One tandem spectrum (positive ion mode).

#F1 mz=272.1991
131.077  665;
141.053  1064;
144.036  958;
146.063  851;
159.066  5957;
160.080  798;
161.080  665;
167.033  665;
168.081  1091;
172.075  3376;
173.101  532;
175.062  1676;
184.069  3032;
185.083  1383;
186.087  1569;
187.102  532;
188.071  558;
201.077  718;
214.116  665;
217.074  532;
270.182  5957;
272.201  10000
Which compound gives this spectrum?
Likely formula C18H25NO ([M+H]+, ion C18H26NO+). Elutes at 6.2 min.

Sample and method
Species: Pseudomonas aeruginosa
Acquired on: microTOF LC
Preparation in this study: Ethyl acetate/methanol extraction of cultures grown in library plates; LC-MS/MS on microTOF LC; internal standard area and growth recorded.
Strain: PA14
Genotype: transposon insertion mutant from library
Extract: ethyl acetate/methanol
Data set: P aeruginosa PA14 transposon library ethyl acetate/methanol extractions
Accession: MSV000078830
